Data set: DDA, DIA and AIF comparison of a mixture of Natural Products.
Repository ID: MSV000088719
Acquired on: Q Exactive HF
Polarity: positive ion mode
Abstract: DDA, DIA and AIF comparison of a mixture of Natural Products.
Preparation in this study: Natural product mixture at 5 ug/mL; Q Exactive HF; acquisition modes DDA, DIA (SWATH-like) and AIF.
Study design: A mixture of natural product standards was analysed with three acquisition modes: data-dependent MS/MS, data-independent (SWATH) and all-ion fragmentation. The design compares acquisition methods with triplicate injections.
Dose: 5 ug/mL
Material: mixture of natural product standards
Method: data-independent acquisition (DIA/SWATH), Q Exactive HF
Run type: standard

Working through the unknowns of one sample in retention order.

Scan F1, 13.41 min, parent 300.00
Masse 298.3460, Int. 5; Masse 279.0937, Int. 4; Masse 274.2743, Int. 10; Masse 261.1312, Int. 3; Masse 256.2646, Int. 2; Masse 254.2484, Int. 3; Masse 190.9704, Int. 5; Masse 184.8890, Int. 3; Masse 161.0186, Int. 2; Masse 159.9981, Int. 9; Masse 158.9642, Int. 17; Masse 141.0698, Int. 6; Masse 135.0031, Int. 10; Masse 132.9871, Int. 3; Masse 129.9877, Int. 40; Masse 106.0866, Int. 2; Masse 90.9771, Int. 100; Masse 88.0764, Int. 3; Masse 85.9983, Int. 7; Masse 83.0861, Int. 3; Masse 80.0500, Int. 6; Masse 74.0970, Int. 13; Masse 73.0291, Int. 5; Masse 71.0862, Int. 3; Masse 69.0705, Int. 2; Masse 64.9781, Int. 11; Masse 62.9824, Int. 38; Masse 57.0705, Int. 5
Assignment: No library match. No formula scored well. Low-mass fragments fit 80.0500 C5H6N+, 74.0970 C4H12N+, 73.0291 C3H5O2+.

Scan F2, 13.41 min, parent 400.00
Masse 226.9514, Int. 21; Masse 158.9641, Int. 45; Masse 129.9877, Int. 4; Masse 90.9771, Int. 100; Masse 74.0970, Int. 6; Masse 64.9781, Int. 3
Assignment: Likely inorganic or metal-containing ion. (p = 0.80)

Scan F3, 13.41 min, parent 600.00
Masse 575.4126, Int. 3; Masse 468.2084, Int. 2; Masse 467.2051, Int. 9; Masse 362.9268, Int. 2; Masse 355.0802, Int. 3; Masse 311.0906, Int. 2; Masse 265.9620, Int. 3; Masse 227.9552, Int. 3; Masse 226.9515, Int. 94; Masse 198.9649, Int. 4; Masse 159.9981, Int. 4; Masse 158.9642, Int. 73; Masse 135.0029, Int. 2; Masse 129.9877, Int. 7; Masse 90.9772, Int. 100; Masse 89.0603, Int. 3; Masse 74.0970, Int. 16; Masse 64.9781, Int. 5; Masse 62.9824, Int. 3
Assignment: Likely inorganic or metal-containing ion. (p = 0.80)

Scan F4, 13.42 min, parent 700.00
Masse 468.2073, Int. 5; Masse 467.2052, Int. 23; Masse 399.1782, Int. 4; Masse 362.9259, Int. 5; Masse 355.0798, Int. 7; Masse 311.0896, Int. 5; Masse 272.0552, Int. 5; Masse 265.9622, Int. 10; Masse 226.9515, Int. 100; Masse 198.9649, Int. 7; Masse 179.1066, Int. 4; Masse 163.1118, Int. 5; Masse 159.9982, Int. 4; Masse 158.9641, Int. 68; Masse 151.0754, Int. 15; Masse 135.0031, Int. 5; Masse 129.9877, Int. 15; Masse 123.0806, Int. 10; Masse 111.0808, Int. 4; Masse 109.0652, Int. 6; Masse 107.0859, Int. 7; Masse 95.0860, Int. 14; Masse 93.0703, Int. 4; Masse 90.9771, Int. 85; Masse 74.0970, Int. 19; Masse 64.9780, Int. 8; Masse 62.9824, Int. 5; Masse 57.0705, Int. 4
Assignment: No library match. No formula scored well. Low-mass fragments fit 163.1118 C11H15O+, 123.0806 C8H11O+, 109.0652 C7H9O+, 107.0859 C8H11+, 95.0860 C7H11+, 74.0970 C4H12N+.

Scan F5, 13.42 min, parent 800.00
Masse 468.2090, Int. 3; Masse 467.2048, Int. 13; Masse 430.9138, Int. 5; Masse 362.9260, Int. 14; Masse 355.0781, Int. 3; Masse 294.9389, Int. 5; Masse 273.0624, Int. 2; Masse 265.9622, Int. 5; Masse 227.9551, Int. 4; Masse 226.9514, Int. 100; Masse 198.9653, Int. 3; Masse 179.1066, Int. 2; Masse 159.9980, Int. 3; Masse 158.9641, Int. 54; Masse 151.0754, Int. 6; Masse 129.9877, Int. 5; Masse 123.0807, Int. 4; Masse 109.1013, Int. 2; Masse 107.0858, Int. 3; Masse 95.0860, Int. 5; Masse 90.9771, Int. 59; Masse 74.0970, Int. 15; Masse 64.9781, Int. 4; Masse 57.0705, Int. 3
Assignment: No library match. No formula scored well. Low-mass fragments fit 95.0860 C7H11+, 74.0970 C4H12N+.

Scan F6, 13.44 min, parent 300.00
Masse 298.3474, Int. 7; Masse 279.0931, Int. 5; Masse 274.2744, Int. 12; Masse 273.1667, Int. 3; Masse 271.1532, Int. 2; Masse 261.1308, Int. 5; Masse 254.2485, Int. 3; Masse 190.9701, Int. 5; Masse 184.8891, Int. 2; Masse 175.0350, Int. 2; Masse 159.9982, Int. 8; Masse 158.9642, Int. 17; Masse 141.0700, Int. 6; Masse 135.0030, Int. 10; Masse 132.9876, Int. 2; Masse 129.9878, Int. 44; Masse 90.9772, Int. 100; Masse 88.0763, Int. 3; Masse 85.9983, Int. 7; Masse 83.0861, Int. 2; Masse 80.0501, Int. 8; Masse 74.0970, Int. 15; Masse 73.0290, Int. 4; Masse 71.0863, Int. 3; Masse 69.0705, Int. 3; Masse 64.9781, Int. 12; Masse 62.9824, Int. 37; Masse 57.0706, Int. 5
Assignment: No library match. No formula scored well. Low-mass fragments fit 80.0501 C5H6N+, 74.0970 C4H12N+.

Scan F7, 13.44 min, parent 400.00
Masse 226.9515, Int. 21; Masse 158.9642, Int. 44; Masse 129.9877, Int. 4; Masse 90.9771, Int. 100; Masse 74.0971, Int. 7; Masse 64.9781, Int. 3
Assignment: Likely inorganic or metal-containing ion. (p = 0.80)

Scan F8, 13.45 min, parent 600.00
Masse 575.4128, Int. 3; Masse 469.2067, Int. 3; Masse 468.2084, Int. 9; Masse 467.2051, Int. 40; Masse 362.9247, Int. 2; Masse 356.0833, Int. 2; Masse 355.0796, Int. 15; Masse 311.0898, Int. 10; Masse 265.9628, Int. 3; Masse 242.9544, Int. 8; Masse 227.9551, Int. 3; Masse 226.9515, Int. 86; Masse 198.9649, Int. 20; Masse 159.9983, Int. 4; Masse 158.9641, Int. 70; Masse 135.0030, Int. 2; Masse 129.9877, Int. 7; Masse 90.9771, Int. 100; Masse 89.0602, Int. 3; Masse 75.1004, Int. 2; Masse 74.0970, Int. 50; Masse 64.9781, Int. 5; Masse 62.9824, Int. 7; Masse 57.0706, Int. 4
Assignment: Likely inorganic or metal-containing ion. (p = 0.80)

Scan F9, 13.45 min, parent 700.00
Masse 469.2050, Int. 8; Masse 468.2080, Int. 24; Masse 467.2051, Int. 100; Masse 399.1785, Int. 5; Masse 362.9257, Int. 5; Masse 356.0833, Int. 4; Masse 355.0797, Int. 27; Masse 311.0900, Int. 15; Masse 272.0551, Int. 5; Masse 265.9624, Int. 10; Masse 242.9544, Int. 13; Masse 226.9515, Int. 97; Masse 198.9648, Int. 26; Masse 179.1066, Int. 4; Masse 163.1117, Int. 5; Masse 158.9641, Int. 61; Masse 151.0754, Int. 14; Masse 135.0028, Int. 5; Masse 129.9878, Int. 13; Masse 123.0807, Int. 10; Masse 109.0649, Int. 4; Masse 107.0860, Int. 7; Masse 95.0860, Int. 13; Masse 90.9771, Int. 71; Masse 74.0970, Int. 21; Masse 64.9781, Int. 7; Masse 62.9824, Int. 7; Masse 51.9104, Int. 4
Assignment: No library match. No formula scored well. Low-mass fragments fit 123.0807 C8H11O+, 107.0860 C8H11+, 95.0860 C7H11+, 74.0970 C4H12N+.

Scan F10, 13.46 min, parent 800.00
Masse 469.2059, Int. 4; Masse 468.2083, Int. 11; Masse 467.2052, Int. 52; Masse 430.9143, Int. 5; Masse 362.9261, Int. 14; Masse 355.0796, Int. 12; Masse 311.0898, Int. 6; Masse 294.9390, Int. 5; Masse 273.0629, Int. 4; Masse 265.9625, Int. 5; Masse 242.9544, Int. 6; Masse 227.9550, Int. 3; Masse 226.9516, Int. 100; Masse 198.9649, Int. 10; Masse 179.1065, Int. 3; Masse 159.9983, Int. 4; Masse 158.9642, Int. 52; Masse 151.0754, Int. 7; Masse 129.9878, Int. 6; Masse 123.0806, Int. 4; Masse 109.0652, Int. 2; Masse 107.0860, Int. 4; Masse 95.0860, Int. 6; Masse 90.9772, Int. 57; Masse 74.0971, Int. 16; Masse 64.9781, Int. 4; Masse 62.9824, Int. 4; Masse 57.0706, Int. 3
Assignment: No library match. No formula scored well. Low-mass fragments fit 95.0860 C7H11+, 74.0971 C4H12N+.

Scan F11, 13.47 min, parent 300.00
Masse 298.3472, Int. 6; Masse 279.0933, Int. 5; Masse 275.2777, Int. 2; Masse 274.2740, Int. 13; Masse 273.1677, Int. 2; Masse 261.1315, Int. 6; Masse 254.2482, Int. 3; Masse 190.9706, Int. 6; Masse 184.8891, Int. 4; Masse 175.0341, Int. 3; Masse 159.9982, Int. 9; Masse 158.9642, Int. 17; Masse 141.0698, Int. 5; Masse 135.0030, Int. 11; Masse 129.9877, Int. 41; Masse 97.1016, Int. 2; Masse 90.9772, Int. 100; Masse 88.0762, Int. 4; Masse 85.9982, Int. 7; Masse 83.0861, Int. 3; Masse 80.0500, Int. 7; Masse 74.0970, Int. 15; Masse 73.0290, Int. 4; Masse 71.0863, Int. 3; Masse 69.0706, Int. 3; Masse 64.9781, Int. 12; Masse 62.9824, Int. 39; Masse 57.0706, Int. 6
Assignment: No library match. No formula scored well. Low-mass fragments fit 80.0500 C5H6N+, 74.0970 C4H12N+.

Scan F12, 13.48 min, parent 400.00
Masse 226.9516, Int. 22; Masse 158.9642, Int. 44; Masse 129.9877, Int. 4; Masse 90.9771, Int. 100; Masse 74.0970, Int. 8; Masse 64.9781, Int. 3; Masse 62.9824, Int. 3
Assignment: Likely inorganic or metal-containing ion. (p = 0.80)

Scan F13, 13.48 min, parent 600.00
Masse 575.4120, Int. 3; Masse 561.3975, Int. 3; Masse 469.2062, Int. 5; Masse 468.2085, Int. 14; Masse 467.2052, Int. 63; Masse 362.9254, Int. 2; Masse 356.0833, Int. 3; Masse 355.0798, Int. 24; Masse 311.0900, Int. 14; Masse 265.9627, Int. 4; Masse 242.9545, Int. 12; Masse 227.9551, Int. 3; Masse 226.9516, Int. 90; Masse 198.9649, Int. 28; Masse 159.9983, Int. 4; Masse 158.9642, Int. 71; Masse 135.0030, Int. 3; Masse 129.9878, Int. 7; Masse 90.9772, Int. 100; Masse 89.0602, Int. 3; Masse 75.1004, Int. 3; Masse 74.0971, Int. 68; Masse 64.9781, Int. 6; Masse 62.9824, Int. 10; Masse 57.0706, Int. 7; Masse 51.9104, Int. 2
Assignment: Likely inorganic or metal-containing ion. (p = 0.80)

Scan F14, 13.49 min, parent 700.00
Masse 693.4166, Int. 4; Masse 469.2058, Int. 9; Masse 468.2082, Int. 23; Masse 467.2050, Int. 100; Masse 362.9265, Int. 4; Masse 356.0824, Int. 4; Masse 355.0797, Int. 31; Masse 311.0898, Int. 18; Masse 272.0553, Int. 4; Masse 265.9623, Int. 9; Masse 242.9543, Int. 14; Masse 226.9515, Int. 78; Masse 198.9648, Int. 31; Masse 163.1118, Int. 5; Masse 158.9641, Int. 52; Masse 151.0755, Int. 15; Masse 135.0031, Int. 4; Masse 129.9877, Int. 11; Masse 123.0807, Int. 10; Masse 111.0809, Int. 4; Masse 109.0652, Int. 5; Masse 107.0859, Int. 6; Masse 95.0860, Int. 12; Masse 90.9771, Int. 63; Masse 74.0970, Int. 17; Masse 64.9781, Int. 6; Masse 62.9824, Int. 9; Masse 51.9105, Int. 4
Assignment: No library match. No formula scored well. Low-mass fragments fit 123.0807 C8H11O+, 107.0859 C8H11+, 95.0860 C7H11+, 74.0970 C4H12N+.

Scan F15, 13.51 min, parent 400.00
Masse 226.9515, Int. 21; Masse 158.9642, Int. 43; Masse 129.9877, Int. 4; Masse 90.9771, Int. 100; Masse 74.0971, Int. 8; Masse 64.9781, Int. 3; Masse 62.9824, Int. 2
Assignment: Likely inorganic or metal-containing ion. (p = 0.80)

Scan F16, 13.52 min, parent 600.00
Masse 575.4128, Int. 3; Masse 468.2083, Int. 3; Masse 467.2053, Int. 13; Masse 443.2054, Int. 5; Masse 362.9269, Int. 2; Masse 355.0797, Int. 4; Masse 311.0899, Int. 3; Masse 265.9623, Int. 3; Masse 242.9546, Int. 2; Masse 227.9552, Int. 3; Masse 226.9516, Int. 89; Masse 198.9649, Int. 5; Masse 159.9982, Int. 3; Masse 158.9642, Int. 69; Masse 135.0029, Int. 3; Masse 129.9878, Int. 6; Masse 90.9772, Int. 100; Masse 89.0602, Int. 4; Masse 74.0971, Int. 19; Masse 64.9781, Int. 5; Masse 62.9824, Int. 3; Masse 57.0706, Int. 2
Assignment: Likely inorganic or metal-containing ion. (p = 0.80)

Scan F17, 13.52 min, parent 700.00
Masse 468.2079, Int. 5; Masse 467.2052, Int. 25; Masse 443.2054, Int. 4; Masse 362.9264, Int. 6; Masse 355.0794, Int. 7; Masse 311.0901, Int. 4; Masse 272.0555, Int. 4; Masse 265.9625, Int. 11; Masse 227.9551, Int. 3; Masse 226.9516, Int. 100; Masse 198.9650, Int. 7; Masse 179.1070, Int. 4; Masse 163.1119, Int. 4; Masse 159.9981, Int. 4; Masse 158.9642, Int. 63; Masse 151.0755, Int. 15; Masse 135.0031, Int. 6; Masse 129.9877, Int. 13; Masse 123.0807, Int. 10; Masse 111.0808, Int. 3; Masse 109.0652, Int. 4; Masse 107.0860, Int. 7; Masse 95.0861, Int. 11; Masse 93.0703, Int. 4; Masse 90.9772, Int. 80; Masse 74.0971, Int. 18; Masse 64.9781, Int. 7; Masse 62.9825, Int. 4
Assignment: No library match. No formula scored well. Low-mass fragments fit 123.0807 C8H11O+, 107.0860 C8H11+, 95.0861 C7H11+, 74.0971 C4H12N+.

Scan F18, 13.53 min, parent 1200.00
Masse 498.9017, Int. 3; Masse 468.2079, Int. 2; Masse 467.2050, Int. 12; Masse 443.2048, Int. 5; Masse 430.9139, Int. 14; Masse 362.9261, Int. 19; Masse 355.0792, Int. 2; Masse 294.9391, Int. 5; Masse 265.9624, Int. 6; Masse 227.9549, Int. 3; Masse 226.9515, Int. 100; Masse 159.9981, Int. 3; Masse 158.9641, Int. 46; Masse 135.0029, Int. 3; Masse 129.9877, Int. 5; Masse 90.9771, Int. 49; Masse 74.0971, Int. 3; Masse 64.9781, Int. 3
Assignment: Likely salt cluster ion: C28H39NO26F3Na13K+. (p = 0.54)

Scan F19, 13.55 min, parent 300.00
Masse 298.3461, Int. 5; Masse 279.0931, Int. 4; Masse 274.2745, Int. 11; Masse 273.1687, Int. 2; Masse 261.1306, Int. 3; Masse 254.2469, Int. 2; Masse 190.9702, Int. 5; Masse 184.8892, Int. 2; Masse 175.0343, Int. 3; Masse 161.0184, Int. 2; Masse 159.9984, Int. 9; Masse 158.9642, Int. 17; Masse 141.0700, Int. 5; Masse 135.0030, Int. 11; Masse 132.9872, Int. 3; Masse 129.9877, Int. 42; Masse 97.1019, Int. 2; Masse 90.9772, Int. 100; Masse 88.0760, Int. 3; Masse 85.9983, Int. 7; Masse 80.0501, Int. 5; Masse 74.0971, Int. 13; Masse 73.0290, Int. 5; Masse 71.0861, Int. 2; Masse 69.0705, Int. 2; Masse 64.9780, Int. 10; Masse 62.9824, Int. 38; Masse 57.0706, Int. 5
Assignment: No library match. No formula scored well. Low-mass fragments fit 80.0501 C5H6N+, 74.0971 C4H12N+.
